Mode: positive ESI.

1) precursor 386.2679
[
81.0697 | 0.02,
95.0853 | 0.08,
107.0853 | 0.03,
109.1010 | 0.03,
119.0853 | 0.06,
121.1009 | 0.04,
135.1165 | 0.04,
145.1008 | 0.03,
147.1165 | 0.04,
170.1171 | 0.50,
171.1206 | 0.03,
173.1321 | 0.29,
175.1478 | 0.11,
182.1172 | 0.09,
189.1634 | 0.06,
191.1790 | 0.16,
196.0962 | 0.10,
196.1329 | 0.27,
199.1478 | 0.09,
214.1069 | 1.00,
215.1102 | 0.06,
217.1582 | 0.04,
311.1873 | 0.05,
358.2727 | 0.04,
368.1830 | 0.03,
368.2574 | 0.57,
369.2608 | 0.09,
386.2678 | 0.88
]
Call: C24H36NO3+; most likely C24H35NO3 as [M+H]+. No structure assigned. Confidence 0.92. RT 522 s.
Peak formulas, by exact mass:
- m/z 95.0853 C7H11+
- m/z 119.0853 C9H11+
- m/z 121.1009 C9H13+
- m/z 147.1165 C11H15+
- m/z 170.1171 C9H16NO2+
- m/z 173.1321 C13H17+
- m/z 175.1478 C13H19+
- m/z 182.1172 C10H16NO2+
- m/z 189.1634 C14H21+ loss of C10H15NO3
- m/z 191.1790 C14H23+ loss of C10H13NO3
- m/z 196.0962 C10H14NO3+ loss of C14H22
- m/z 196.1329 C11H18NO2+ loss of C13H18O
- m/z 199.1478 C15H19+ loss of C9H17NO3
- m/z 217.1582 C15H21O+ loss of C9H15NO2
- m/z 358.2727 C23H36NO2+ loss of CO
- m/z 368.2574 C24H34NO2+ loss of H2O
- m/z 386.2678 C24H36NO3+ precursor

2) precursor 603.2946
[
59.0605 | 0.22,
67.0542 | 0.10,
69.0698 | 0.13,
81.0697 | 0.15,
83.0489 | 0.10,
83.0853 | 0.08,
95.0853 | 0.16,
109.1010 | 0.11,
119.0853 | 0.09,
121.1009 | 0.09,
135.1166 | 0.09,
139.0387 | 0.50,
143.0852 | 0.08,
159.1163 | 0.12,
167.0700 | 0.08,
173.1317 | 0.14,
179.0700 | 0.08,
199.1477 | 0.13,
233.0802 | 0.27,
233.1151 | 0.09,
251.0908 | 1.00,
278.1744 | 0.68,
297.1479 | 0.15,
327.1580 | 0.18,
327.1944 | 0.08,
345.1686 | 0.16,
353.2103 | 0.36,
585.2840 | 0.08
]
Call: Fragments with one fitting formula: 173.1317 C13H17+, 159.1163 C12H15+, 143.0852 C11H11+, 139.0387 C7H7O3+, 135.1166 C10H15+, 121.1009 C9H13+, 119.0853 C9H11+, 109.1010 C8H13+, 95.0853 C7H11+, 83.0853 C6H11+, 83.0489 C5H7O+, 81.0697 C6H9+, 69.0698 C5H9+, 67.0542 C5H7+, 59.0605 C2H7N2+. RT 524 s.

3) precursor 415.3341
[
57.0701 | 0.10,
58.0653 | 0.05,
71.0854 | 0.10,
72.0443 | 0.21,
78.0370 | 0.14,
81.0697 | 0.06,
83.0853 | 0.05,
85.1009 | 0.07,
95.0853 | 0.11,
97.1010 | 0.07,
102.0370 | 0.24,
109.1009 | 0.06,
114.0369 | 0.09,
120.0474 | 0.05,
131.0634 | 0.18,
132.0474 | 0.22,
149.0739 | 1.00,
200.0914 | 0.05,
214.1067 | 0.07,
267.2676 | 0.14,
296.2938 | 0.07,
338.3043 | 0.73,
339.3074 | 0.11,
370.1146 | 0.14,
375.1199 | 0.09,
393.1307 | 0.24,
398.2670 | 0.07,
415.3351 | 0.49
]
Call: Ion formula probably C23H47N2O2S+. Confidence 0.68. RT 524 s.
Peak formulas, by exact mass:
- m/z 57.0701 C4H9+
- m/z 58.0653 C3H8N+
- m/z 71.0854 C5H11+
- m/z 72.0443 C3H6NO+
- m/z 78.0370 C2H8NS+
- m/z 81.0697 C6H9+
- m/z 83.0853 C6H11+
- m/z 85.1009 C6H13+
- m/z 95.0853 C7H11+
- m/z 97.1010 C7H13+
- m/z 102.0370 C4H8NS+
- m/z 109.1009 C8H13+
- m/z 114.0369 C5H8NS+
- m/z 120.0474 C4H10NOS+
- m/z 131.0634 C5H11N2S+
- m/z 132.0474 C5H10NOS+
- m/z 149.0739 C5H13N2OS+
- m/z 267.2676 C18H35O+ loss of C5H12N2OS
- m/z 296.2938 C19H38NO+ loss of C4H9NOS
- m/z 338.3043 C21H40NO2+ loss of C2H7NS
- m/z 415.3351 C23H47N2O2S+ precursor
Possible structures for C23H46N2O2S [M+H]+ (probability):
- 0.13 CCCCCCCCCCCCCCCCCC(=O)NCCC(=O)NCCS (in silico)
- 0.87 other

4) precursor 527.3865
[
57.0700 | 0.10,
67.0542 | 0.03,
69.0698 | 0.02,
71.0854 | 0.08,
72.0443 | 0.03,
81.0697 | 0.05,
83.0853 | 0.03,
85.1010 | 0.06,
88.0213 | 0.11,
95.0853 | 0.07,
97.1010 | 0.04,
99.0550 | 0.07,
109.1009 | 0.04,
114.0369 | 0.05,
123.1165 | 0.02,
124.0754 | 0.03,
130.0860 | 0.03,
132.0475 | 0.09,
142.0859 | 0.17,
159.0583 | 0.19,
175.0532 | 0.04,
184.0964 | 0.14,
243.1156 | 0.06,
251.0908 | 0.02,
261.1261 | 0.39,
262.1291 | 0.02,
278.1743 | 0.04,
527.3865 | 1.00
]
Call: Ion formula probably C29H55N2O4S+. Confidence 0.59. RT 525 s.
Peak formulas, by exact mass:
- m/z 57.0700 C4H9+
- m/z 67.0542 C5H7+
- m/z 69.0698 C5H9+
- m/z 71.0854 C5H11+
- m/z 72.0443 C3H6NO+
- m/z 81.0697 C6H9+
- m/z 83.0853 C6H11+
- m/z 85.1010 C6H13+
- m/z 88.0213 C3H6NS+
- m/z 95.0853 C7H11+
- m/z 97.1010 C7H13+
- m/z 99.0550 C4H7N2O+
- m/z 109.1009 C8H13+
- m/z 114.0369 C5H8NS+
- m/z 123.1165 C9H15+
- m/z 124.0754 C7H10NO+
- m/z 130.0860 C6H12NO2+
- m/z 132.0475 C5H10NOS+
- m/z 142.0859 C7H12NO2+
- m/z 159.0583 C6H11N2OS+
- m/z 184.0964 C9H14NO3+
- m/z 278.1743 C16H24NO3+
- m/z 527.3865 C29H55N2O4S+ precursor

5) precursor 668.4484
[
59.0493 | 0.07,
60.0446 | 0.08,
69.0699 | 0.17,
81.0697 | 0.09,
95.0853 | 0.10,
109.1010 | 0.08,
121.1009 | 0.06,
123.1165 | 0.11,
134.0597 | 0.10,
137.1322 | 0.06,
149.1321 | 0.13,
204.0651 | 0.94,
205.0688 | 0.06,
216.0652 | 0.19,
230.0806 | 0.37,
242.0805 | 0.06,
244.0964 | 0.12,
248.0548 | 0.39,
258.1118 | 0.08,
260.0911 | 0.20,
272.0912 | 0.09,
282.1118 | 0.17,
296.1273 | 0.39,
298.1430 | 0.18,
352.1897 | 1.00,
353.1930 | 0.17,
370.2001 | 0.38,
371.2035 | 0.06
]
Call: Ion formula probably C40H62NO7+. Confidence 0.63. RT 526 s.
Peak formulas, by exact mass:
- m/z 59.0493 C3H7O+
- m/z 60.0446 C2H6NO+
- m/z 69.0699 C5H9+
- m/z 81.0697 C6H9+
- m/z 95.0853 C7H11+
- m/z 109.1010 C8H13+
- m/z 121.1009 C9H13+
- m/z 123.1165 C9H15+
- m/z 134.0597 C8H8NO+
- m/z 137.1322 C10H17+
- m/z 149.1321 C11H17+
- m/z 204.0651 C11H10NO3+
- m/z 216.0652 C12H10NO3+
- m/z 230.0806 C13H12NO3+
- m/z 242.0805 C14H12NO3+
- m/z 244.0964 C14H14NO3+
- m/z 248.0548 C12H10NO5+
- m/z 258.1118 C15H16NO3+
- m/z 260.0911 C14H14NO4+
- m/z 272.0912 C15H14NO4+
- m/z 282.1118 C17H16NO3+
- m/z 296.1273 C18H18NO3+
- m/z 298.1430 C18H20NO3+
- m/z 352.1897 C22H26NO3+
- m/z 370.2001 C22H28NO4+

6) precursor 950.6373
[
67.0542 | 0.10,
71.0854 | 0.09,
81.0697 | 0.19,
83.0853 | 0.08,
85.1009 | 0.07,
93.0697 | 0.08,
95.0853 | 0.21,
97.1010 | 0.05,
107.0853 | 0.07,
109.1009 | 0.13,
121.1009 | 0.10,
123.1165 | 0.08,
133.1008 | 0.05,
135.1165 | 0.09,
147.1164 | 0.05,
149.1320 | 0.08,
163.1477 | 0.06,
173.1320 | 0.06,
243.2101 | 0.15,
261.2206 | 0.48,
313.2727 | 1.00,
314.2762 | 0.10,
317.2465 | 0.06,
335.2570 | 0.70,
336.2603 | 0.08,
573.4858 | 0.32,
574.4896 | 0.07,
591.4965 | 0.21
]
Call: Fragments with one fitting formula: 173.1320 C13H17+, 163.1477 C12H19+, 149.1320 C11H17+, 135.1165 C10H15+, 133.1008 C10H13+, 123.1165 C9H15+, 121.1009 C9H13+, 109.1009 C8H13+, 107.0853 C8H11+, 95.0853 C7H11+, 93.0697 C7H9+, 85.1009 C6H13+, 83.0853 C6H11+, 81.0697 C6H9+, 71.0854 C5H11+, 67.0542 C5H7+. RT 527 s.

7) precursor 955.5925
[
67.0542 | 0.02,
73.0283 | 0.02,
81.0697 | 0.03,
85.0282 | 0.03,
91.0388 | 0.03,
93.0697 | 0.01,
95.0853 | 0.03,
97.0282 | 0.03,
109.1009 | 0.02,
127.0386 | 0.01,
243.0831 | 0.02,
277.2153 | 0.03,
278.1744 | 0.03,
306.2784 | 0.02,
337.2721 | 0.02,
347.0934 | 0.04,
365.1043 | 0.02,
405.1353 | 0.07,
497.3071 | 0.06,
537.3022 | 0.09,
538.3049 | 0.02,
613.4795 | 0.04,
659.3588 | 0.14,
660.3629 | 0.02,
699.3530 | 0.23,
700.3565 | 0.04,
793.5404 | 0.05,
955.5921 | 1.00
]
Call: Losses from the precursor: C6H10O5 to 793.5404. Fragments with one fitting formula: 127.0386 C6H7O3+, 109.1009 C8H13+, 97.0282 C5H5O2+, 95.0853 C7H11+, 93.0697 C7H9+, 91.0388 C3H7O3+, 85.0282 C4H5O2+, 81.0697 C6H9+, 73.0283 C3H5O2+, 67.0542 C5H7+. RT 527 s.

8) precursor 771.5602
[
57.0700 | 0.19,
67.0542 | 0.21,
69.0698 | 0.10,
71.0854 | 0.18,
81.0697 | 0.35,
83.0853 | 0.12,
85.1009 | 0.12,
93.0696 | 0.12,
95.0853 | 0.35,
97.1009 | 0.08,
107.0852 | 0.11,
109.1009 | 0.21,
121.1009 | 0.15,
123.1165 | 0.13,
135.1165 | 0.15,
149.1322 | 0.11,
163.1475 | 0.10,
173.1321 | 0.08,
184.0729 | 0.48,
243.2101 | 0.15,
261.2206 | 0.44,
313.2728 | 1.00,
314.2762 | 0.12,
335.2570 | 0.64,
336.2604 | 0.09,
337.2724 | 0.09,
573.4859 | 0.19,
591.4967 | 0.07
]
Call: Fragments with one fitting formula: 173.1321 C13H17+, 163.1475 C12H19+, 149.1322 C11H17+, 135.1165 C10H15+, 123.1165 C9H15+, 121.1009 C9H13+, 109.1009 C8H13+, 107.0852 C8H11+, 97.1009 C7H13+, 95.0853 C7H11+, 93.0696 C7H9+, 85.1009 C6H13+, 83.0853 C6H11+, 81.0697 C6H9+, 71.0854 C5H11+, 69.0698 C5H9+, 67.0542 C5H7+, 57.0700 C4H9+. RT 528 s.

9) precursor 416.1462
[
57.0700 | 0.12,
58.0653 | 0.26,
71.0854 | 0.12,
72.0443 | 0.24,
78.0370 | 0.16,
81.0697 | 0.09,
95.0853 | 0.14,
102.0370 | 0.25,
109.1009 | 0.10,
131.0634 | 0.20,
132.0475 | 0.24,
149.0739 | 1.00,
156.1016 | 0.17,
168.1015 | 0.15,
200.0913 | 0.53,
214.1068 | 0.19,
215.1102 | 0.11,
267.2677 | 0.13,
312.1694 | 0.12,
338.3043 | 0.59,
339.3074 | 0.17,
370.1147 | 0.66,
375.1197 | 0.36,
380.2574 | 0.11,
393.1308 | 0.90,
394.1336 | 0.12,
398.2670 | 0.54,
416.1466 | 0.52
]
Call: Fragments with one fitting formula: 156.1016 C8H14NO2+, 109.1009 C8H13+, 95.0853 C7H11+, 81.0697 C6H9+, 72.0443 C3H6NO+, 71.0854 C5H11+, 58.0653 C3H8N+, 57.0700 C4H9+. RT 528 s.

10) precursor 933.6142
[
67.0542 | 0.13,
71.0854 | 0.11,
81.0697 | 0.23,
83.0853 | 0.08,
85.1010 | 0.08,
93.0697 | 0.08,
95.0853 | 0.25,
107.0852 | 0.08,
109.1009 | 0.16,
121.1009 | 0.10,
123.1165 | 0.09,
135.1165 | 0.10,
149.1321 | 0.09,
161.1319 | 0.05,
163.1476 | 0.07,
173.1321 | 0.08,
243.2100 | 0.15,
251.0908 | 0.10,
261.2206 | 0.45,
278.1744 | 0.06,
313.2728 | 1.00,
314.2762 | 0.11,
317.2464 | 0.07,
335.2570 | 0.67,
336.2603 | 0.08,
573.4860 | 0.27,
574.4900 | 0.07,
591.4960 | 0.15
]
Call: Fragments with one fitting formula: 173.1321 C13H17+, 163.1476 C12H19+, 161.1319 C12H17+, 149.1321 C11H17+, 135.1165 C10H15+, 123.1165 C9H15+, 121.1009 C9H13+, 109.1009 C8H13+, 107.0852 C8H11+, 95.0853 C7H11+, 93.0697 C7H9+, 85.1010 C6H13+, 83.0853 C6H11+, 81.0697 C6H9+, 71.0854 C5H11+, 67.0542 C5H7+. RT 528 s.

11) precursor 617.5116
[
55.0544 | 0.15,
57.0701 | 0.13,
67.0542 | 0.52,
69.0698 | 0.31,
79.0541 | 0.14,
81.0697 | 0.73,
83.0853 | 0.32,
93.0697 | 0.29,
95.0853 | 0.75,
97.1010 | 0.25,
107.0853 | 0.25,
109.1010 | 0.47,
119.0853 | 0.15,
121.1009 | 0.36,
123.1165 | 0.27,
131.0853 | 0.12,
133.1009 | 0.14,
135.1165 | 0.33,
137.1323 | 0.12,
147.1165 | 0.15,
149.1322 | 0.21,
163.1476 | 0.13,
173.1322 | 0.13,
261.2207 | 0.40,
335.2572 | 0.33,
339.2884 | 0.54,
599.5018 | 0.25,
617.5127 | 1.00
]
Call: Ion formula probably C39H69O5+. Confidence 0.70. RT 530 s.
Peak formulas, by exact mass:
- m/z 55.0544 C4H7+
- m/z 57.0701 C4H9+
- m/z 67.0542 C5H7+
- m/z 69.0698 C5H9+
- m/z 79.0541 C6H7+
- m/z 81.0697 C6H9+
- m/z 83.0853 C6H11+
- m/z 93.0697 C7H9+
- m/z 95.0853 C7H11+
- m/z 97.1010 C7H13+
- m/z 107.0853 C8H11+
- m/z 109.1010 C8H13+
- m/z 119.0853 C9H11+
- m/z 121.1009 C9H13+
- m/z 123.1165 C9H15+
- m/z 131.0853 C10H11+
- m/z 133.1009 C10H13+
- m/z 135.1165 C10H15+
- m/z 137.1323 C10H17+
- m/z 147.1165 C11H15+
- m/z 149.1322 C11H17+
- m/z 163.1476 C12H19+
- m/z 173.1322 C13H17+
- m/z 261.2207 C18H29O+
- m/z 335.2572 C21H35O3+
- m/z 339.2884 C21H39O3+
- m/z 599.5018 C39H67O4+ loss of H2O
- m/z 617.5127 C39H69O5+ precursor

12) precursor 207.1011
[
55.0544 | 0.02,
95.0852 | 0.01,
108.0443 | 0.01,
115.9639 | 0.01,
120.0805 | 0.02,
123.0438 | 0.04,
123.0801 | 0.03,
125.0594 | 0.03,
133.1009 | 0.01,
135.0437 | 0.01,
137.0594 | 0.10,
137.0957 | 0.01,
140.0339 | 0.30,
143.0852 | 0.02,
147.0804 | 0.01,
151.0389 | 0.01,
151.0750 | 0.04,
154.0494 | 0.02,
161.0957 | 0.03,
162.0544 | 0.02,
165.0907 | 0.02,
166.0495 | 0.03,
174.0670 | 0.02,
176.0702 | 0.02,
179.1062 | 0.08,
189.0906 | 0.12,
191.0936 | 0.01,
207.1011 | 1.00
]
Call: Ion formula C12H15O3+; adduct and structure open. Confidence 0.99. RT 530 s.
Peak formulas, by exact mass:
- m/z 55.0544 C4H7+ loss of C8H8O3
- m/z 123.0438 C7H7O2+ loss of C5H8O
- m/z 123.0801 C8H11O+ loss of C4H4O2
- m/z 125.0594 C7H9O2+ loss of C5H6O
- m/z 137.0594 C8H9O2+ loss of C4H6O
- m/z 137.0957 C9H13O+ loss of C3H2O2
- m/z 143.0852 C11H11+ loss of CH2O2 + H2O
- m/z 151.0750 C9H11O2+ loss of C3H4O
- m/z 161.0957 C11H13O+ loss of CH2O2
- m/z 165.0907 C10H13O2+ loss of C2H2O
- m/z 179.1062 C11H15O2+ loss of CO
- m/z 189.0906 C12H13O2+ loss of H2O
- m/z 207.1011 C12H15O3+ precursor

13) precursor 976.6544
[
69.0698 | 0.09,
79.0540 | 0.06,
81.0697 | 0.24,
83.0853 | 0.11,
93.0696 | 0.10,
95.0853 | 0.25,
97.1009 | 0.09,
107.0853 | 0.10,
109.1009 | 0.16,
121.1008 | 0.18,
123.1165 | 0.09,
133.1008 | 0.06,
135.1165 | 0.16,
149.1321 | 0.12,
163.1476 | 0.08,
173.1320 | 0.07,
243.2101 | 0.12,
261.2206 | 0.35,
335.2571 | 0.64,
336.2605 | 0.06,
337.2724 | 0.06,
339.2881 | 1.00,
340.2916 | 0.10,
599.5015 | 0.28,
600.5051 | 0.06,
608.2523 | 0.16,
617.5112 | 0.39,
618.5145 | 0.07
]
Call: Fragments with one fitting formula: 173.1320 C13H17+, 163.1476 C12H19+, 149.1321 C11H17+, 135.1165 C10H15+, 133.1008 C10H13+, 123.1165 C9H15+, 121.1008 C9H13+, 109.1009 C8H13+, 107.0853 C8H11+, 97.1009 C7H13+, 95.0853 C7H11+, 93.0696 C7H9+, 83.0853 C6H11+, 81.0697 C6H9+, 79.0540 C6H7+, 69.0698 C5H9+. RT 530 s.

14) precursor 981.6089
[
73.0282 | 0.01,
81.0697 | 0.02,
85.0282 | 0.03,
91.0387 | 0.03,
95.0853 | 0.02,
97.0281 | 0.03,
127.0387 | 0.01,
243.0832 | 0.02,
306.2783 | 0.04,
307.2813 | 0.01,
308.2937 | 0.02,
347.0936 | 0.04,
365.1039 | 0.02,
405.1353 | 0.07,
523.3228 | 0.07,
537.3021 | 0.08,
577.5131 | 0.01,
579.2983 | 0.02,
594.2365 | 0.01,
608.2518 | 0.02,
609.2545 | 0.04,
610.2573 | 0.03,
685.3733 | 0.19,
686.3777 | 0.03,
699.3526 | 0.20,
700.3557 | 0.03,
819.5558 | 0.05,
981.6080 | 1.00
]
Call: Losses from the precursor: C6H10O5 to 819.5558. Fragments with one fitting formula: 127.0387 C6H7O3+, 97.0281 C5H5O2+, 95.0853 C7H11+, 91.0387 C3H7O3+, 85.0282 C4H5O2+, 81.0697 C6H9+, 73.0282 C3H5O2+. RT 531 s.

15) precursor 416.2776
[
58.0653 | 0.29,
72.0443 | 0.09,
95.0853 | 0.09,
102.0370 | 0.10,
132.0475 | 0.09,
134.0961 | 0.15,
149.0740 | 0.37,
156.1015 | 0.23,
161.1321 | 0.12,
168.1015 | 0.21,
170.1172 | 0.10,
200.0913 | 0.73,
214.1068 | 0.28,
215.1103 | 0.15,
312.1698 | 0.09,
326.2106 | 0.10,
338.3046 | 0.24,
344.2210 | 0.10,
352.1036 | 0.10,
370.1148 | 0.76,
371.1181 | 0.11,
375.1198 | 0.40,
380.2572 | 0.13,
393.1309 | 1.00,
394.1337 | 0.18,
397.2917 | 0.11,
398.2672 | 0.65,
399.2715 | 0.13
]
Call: Ion formula probably C25H38NO4+. RT 531 s.

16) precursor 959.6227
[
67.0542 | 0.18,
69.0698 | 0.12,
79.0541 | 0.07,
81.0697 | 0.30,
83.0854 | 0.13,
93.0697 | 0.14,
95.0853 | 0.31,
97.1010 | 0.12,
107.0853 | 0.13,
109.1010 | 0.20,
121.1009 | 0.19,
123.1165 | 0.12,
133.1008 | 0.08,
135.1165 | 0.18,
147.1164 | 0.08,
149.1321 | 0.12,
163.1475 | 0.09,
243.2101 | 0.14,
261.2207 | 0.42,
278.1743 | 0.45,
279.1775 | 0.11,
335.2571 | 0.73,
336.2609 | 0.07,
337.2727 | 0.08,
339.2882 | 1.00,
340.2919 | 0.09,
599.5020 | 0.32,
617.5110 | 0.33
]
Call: Fragments with one fitting formula: 163.1475 C12H19+, 149.1321 C11H17+, 147.1164 C11H15+, 135.1165 C10H15+, 133.1008 C10H13+, 123.1165 C9H15+, 121.1009 C9H13+, 109.1010 C8H13+, 107.0853 C8H11+, 97.1010 C7H13+, 95.0853 C7H11+, 93.0697 C7H9+, 83.0854 C6H11+, 81.0697 C6H9+, 79.0541 C6H7+, 69.0698 C5H9+, 67.0542 C5H7+. RT 533 s.

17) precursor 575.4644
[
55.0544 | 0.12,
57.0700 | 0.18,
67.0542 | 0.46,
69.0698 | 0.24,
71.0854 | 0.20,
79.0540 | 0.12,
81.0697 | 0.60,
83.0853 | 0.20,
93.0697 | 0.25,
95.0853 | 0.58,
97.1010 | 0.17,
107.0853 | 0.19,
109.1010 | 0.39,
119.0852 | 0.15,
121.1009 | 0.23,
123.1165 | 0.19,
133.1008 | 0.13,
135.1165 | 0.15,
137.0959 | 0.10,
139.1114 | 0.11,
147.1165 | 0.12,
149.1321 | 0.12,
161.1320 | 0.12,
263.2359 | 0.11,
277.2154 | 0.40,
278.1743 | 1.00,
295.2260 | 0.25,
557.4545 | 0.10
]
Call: Ion formula probably C36H63O5+. Confidence 0.86. RT 534 s.
Peak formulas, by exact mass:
- m/z 55.0544 C4H7+
- m/z 57.0700 C4H9+
- m/z 67.0542 C5H7+
- m/z 69.0698 C5H9+
- m/z 71.0854 C5H11+
- m/z 79.0540 C6H7+
- m/z 81.0697 C6H9+
- m/z 83.0853 C6H11+
- m/z 93.0697 C7H9+
- m/z 95.0853 C7H11+
- m/z 97.1010 C7H13+
- m/z 107.0853 C8H11+
- m/z 109.1010 C8H13+
- m/z 119.0852 C9H11+
- m/z 121.1009 C9H13+
- m/z 123.1165 C9H15+
- m/z 133.1008 C10H13+
- m/z 135.1165 C10H15+
- m/z 137.0959 C9H13O+
- m/z 139.1114 C9H15O+
- m/z 147.1165 C11H15+
- m/z 149.1321 C11H17+
- m/z 161.1320 C12H17+
- m/z 263.2359 C18H31O+
- m/z 277.2154 C18H29O2+
- m/z 295.2260 C18H31O3+
- m/z 557.4545 C36H61O4+ loss of H2O

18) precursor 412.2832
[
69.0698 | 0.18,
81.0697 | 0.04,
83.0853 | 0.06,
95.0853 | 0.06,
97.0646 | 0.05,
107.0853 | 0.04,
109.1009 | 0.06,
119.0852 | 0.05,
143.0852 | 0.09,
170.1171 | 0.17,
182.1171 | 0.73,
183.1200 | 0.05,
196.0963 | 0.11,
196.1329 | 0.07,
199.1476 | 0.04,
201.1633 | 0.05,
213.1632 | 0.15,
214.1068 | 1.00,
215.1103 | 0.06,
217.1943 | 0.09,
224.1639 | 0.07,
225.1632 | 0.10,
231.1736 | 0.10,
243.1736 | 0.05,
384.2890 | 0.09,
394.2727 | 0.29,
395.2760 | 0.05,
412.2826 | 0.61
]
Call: Ion formula C26H38NO3+; adduct and structure open. Confidence 0.99. RT 534 s.
Peak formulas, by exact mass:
- m/z 69.0698 C5H9+
- m/z 81.0697 C6H9+
- m/z 83.0853 C6H11+
- m/z 95.0853 C7H11+
- m/z 97.0646 C6H9O+
- m/z 107.0853 C8H11+
- m/z 109.1009 C8H13+
- m/z 119.0852 C9H11+
- m/z 143.0852 C11H11+
- m/z 170.1171 C9H16NO2+
- m/z 182.1171 C10H16NO2+
- m/z 196.0963 C10H14NO3+
- m/z 196.1329 C11H18NO2+
- m/z 199.1476 C15H19+
- m/z 201.1633 C15H21+
- m/z 213.1632 C16H21+ loss of C10H17NO3
- m/z 217.1943 C16H25+ loss of C10H13NO3
- m/z 224.1639 C13H22NO2+ loss of C13H16O
- m/z 225.1632 C17H21+ loss of C9H17NO3
- m/z 231.1736 C16H23O+ loss of C10H15NO2
- m/z 243.1736 C17H23O+ loss of C9H15NO2
- m/z 384.2890 C25H38NO2+ loss of CO
- m/z 394.2727 C26H36NO2+ loss of H2O
- m/z 412.2826 C26H38NO3+ precursor

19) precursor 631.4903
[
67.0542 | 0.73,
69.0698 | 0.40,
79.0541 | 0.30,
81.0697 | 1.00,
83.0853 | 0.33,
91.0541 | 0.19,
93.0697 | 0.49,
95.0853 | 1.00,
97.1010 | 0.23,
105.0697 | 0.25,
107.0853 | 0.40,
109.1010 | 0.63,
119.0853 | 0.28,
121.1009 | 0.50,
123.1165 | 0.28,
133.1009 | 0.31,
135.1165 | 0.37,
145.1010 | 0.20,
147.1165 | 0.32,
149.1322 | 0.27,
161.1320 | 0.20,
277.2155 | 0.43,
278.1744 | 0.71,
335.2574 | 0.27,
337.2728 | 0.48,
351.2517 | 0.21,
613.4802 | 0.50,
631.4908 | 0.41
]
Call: C39H67O6+; most likely C39H66O6 as [M+H]+. No structure assigned. Confidence 0.93. RT 534 s.
Peak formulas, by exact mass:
- m/z 67.0542 C5H7+
- m/z 69.0698 C5H9+
- m/z 79.0541 C6H7+
- m/z 81.0697 C6H9+
- m/z 83.0853 C6H11+
- m/z 91.0541 C7H7+
- m/z 93.0697 C7H9+
- m/z 95.0853 C7H11+
- m/z 97.1010 C7H13+
- m/z 105.0697 C8H9+
- m/z 107.0853 C8H11+
- m/z 109.1010 C8H13+
- m/z 119.0853 C9H11+
- m/z 121.1009 C9H13+
- m/z 123.1165 C9H15+
- m/z 133.1009 C10H13+
- m/z 135.1165 C10H15+
- m/z 145.1010 C11H13+
- m/z 147.1165 C11H15+
- m/z 149.1322 C11H17+
- m/z 161.1320 C12H17+
- m/z 277.2155 C18H29O2+
- m/z 335.2574 C21H35O3+
- m/z 337.2728 C21H37O3+
- m/z 351.2517 C21H35O4+
- m/z 613.4802 C39H65O5+ loss of H2O
- m/z 631.4908 C39H67O6+ precursor

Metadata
Study organism: Alternaria
MS platform: Q Exactive
Extract: ethyl acetate
Material: fungal culture extract
Method: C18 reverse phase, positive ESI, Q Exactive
Time: 3 weeks
Project: Chemical and Genetic Fungal Diversity
